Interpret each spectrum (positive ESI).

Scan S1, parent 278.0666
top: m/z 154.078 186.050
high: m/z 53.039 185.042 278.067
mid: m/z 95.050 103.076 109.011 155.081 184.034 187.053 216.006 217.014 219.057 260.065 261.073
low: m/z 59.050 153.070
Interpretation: Reads as multiply charged ion. Another ion of the same compound would help confirm this. RT 3.3 min. CE 35.

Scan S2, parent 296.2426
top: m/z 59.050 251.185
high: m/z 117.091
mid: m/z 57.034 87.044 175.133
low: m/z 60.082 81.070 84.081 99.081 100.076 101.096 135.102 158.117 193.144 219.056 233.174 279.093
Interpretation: Tentative composition C14H34NO5+. RT 3.3 min. CE 35.
Peak assignments: 57.034 C3H5O+ | 59.050 C3H7O+ | 87.044 C4H7O2+ | 117.091 C6H13O2+ | 251.185 C12H27O5+ (loss of C2H7N)
Structure candidates for C14H30O5 [M+NH4]+, most likely first: CCOCC(C)OCC(C)OCC(C)OCC(C)O, p=0.27 | 2-[2-[2-(2-ethoxypropoxy)propoxy]propoxy]propan-1-ol, CCOC(C)COC(C)COC(C)COC(C)CO, p=0.08 | CCOCCCOCCCOCCCOCCCO (in silico), p=0.03 | something else, p=0.62

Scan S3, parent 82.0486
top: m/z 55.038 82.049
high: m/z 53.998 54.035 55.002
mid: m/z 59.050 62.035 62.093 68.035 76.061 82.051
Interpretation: Precursor loses HCN to 55.038. No formula scored well. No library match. The spectrum may be mixed. RT 3.3 min. CE 35.

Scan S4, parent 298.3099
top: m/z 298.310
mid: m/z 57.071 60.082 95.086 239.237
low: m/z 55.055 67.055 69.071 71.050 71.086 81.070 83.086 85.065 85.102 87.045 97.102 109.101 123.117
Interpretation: Ion C19H40NO+, likely [M]+ of C19H40NO; structure open. RT 3.3 min. CE 35.
Peak assignments: 55.055 C4H7+ | 57.071 C4H9+ | 60.082 C3H10N+ | 67.055 C5H7+ | 69.071 C5H9+ | 71.050 C4H7O+ | 71.086 C5H11+ | 81.070 C6H9+ | 83.086 C6H11+ | 85.065 C5H9O+ | 85.102 C6H13+ | 95.086 C7H11+ | 97.102 C7H13+ | 109.101 C8H13+ | 123.117 C9H15+ | 239.237 C16H31O+ (loss of C3H9N) | 298.310 C19H40NO+ (precursor)
Structure candidates for C19H40NO [M]+, most likely first: CCCCCCCCCCCCC(=O)CCC[N+](C)(C)C (in silico), p=0.15 | trimethyl(5-oxohexadecyl)azanium, CCCCCCCCCCCC(=O)CCCC[N+](C)(C)C, p=0.05 | something else, p=0.80

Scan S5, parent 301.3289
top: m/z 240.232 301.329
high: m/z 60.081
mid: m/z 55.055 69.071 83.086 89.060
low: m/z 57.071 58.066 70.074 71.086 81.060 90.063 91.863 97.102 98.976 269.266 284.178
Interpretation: Small ions: 97.102 C7H13+, 89.060 C4H9O2+, 83.086 C6H11+, 69.071 C5H9+, 60.081 C3H10N+, 55.055 C4H7+. No formula scored well. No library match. RT 3.3 min. CE 35.

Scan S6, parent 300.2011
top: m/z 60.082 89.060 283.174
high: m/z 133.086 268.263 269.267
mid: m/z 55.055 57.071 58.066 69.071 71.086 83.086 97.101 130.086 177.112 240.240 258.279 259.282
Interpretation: The ion is C12H30NO7+. Class: Organooxygen compounds. A better scan would help confirm this. The spectrum may be mixed. RT 3.3 min. CE 35.
Peak assignments: 55.055 C4H7+ | 57.071 C4H9+ | 69.071 C5H9+ | 71.086 C5H11+ | 83.086 C6H11+ | 89.060 C4H9O2+ | 97.101 C7H13+ | 133.086 C6H13O3+ | 283.174 C12H27O7+ (loss of NH3)

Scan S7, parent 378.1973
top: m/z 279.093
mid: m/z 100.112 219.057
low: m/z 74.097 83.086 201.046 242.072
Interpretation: Small ions: 100.112 C6H14N+. Ranked ion formulas (unconfirmed): C23H25FN3O+ (100% of fragment height). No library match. RT 3.3 min. CE 35.

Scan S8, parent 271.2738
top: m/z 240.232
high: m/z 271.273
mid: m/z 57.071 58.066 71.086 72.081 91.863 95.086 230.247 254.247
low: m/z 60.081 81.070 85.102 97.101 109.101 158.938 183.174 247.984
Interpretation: [M+H]+ of C16H34N2O; a weak lead is N-[3-(methylamino)propyl]dodecanamide, CCCCCCCCCCCC(=O)NCCCNC or something close to it. RT 3.4 min. CE 35.
Peak assignments: 57.071 C4H9+ | 58.066 C3H8N+ | 71.086 C5H11+ | 72.081 C4H10N+ | 85.102 C6H13+ | 95.086 C7H11+ | 109.101 C8H13+ | 183.174 C12H23O+ (loss of C4H12N2) | 230.247 C14H32NO+ (loss of C2H3N) | 240.232 C15H30NO+ (loss of CH5N) | 254.247 C16H32NO+ (loss of NH3) | 271.273 C16H35N2O+ (precursor)
Structure candidates for C16H34N2O [M+H]+, most likely first: N-[3-(methylamino)propyl]dodecanamide, CCCCCCCCCCCC(=O)NCCCNC, p=0.63 | something else, p=0.37

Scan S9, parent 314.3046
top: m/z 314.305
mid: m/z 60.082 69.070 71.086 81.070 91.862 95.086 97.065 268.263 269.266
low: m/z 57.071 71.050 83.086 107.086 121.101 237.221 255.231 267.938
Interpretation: Ion C19H40NO2+, likely [M]+ of C19H40NO2; structure open. RT 3.4 min. CE 35.
Peak assignments: 57.071 C4H9+ | 60.082 C3H10N+ | 69.070 C5H9+ | 71.050 C4H7O+ | 71.086 C5H11+ | 81.070 C6H9+ | 83.086 C6H11+ | 95.086 C7H11+ | 97.065 C6H9O+ | 107.086 C8H11+ | 121.101 C9H13+ | 237.221 C16H29O+ (loss of C3H11NO) | 255.231 C16H31O2+ (loss of C3H9N) | 268.263 C17H34NO+ (loss of C2H6O) | 314.305 C19H40NO2+ (precursor)

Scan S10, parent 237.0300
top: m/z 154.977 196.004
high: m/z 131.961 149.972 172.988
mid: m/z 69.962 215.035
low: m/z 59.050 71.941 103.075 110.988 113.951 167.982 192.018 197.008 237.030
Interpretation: Reads as inorganic or metal-containing ion. RT 3.4 min. CE 35.

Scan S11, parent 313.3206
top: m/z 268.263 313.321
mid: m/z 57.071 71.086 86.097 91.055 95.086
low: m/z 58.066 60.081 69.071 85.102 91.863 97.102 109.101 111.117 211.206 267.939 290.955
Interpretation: Ion C19H41N2O+, likely [M+H]+ of C19H40N2O; structure open. RT 3.4 min. CE 35.
Peak assignments: 57.071 C4H9+ | 71.086 C5H11+ | 85.102 C6H13+ | 86.097 C5H12N+ | 91.055 C7H7+ | 95.086 C7H11+ | 109.101 C8H13+ | 268.263 C17H34NO+ (loss of C2H7N) | 313.321 C19H41N2O+ (precursor)
Structure candidates for C19H40N2O [M+H]+, most likely first: N-[3-(dimethylamino)propyl]tetradecanamide, CCCCCCCCCCCCCC(=O)NCCCN(C)C, p=0.13 | something else, p=0.87

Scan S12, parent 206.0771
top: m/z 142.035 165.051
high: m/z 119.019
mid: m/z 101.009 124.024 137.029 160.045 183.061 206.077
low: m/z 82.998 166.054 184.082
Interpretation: Probably not a sample metabolite as such: magnesium adduct ion, MgC8H12N3O2+. RT 3.5 min. CE 35.

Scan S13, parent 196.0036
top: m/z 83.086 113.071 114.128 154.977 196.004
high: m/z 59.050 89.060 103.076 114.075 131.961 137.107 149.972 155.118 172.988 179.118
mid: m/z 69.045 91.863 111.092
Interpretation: Reads as inorganic or metal-containing ion. A better scan would help confirm this. RT 3.5 min. CE 35.

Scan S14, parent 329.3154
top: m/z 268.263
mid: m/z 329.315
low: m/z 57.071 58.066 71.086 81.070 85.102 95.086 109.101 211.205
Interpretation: Likely N,N-dimethyl-3-(tetradecanoylamino)propan-1-amine oxide, CCCCCCCCCCCCCC(=O)NCCC[N+](C)(C)[O-] or a close isomer (C19H40N2O2, [M+H]+). Class: Fatty Acyls. RT 3.6 min. CE 35.
Peak assignments: 268.263 C17H34NO+ (loss of C2H7NO) | 329.315 C19H41N2O2+ (precursor)
Structure candidates for C19H40N2O2 [M+H]+, most likely first: N,N-dimethyl-3-(tetradecanoylamino)propan-1-amine oxide, CCCCCCCCCCCCCC(=O)NCCC[N+](C)(C)[O-], p=0.78 | something else, p=0.22

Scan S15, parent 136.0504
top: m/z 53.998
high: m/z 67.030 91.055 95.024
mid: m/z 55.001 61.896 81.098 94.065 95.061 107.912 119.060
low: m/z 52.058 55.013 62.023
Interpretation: Tentative composition C6H6N3O+. This spectrum alone may not be enough to confirm it. RT 3.6 min. CE 35.
Peak assignments: 53.998 C2NO+ (loss of C4H6N2) | 67.030 C3H3N2+ (loss of C3H3NO) | 95.024 C4H3N2O+ (loss of C2H3N)

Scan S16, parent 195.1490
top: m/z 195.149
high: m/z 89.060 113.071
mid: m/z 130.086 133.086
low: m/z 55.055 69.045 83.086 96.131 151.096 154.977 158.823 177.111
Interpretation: Small ions: 113.071 C5H9N2O+, 83.086 C6H11+, 69.045 C3H5N2+, 55.055 C4H7+. No formula scored well. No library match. RT 3.7 min. CE 35.

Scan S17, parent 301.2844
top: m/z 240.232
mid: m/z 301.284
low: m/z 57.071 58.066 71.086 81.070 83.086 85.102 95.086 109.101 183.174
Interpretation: Likely lauramidopropyl dimethylamine oxide, CCCCCCCCCCCC(=O)NCCC[N+](C)(C)[O-] or a close isomer (C17H36N2O2, [M+H]+). Class: Fatty Acyls. RT 3.7 min. CE 35.
Peak assignments: 240.232 C15H30NO+ (loss of C2H7NO) | 301.284 C17H37N2O2+ (precursor)
Structure candidates for C17H36N2O2 [M+H]+, most likely first: lauramidopropyl dimethylamine oxide, CCCCCCCCCCCC(=O)NCCC[N+](C)(C)[O-], p=0.77 | something else, p=0.23

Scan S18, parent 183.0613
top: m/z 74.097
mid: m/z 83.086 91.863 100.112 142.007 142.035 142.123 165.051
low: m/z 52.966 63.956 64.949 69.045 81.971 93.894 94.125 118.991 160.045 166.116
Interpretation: Precursor loses H2O to 165.051. Small ions: 83.086 C6H11+. No formula scored well. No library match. RT 3.8 min. CE 35.

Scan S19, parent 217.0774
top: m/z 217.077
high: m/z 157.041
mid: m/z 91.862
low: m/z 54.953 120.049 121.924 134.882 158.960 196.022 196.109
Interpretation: Tentative composition C13H14OP+. A better scan would help confirm this. RT 3.8 min. CE 35.

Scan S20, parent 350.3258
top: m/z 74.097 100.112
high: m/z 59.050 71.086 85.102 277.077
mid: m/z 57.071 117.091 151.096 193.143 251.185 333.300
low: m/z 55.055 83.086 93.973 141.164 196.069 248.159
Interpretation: Tentative composition C19H44NO4+. RT 3.8 min. CE 35.
Peak assignments: 57.071 C4H9+ | 59.050 C3H7O+ | 71.086 C5H11+ | 83.086 C6H11+ | 85.102 C6H13+ | 117.091 C6H13O2+ | 141.164 C10H21+ | 151.096 C6H15O4+ | 193.143 C9H21O4+ | 333.300 C19H41O4+ (loss of NH3)

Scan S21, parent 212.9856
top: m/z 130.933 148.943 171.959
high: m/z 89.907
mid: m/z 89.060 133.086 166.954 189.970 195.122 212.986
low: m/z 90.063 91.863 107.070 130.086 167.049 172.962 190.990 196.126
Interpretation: Reads as inorganic or metal-containing ion. RT 3.8 min. CE 35.

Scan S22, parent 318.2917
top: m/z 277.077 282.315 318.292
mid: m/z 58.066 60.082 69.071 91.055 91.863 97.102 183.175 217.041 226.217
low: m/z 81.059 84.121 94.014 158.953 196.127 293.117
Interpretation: Precursor loses HCl to 282.315. Small ions: 97.102 C7H13+, 91.055 C7H7+, 69.071 C5H9+, 60.082 C3H10N+, 58.066 C3H8N+. No formula scored well. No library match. RT 3.8 min. CE 35.

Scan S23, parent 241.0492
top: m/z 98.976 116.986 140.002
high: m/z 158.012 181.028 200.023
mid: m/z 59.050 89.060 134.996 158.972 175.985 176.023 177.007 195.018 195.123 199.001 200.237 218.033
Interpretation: Probably not a sample metabolite as such: calcium adduct ion, CaC8H13N2O4+. RT 3.8 min. CE 35.

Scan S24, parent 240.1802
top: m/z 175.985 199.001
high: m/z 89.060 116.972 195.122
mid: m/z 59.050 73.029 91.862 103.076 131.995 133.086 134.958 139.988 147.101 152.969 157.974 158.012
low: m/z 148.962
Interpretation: Ion C10H26NO5+, likely [M+NH4]+ of C10H22O5; structure open. Some main peaks are unassigned, so the spectrum may be mixed. RT 3.8 min. CE 35.

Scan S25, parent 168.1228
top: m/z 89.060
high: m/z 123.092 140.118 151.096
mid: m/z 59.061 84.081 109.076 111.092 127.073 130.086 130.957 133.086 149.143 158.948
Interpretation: Likely Triethylene glycol, OCCOCCOCCO (C6H14O4, [M+NH4]+). Class: Organooxygen compounds. RT 3.8 min. CE 35.
Peak assignments: 89.060 C4H9O2+ (piece *CCOCCO) | 133.086 C6H13O3+ (loss of H2O + NH3) | 151.096 C6H15O4+ (loss of NH3)
Structure candidates for C6H14O4 [M+NH4]+, most likely first: Triethylene glycol, OCCOCCOCCO, p=0.70 | something else, p=0.30

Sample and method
Instrument: Thermo Q Exactive Orbitrap
Study design: Retinal metabolite changes in transgenic Xenopus laevis after optic nerve crush injury, compared with sham surgery and uninjured contralateral controls. Retinas were sampled 12 and 27 days after injury, with pooled retinas per sample.
Sample: run type: blank
Project: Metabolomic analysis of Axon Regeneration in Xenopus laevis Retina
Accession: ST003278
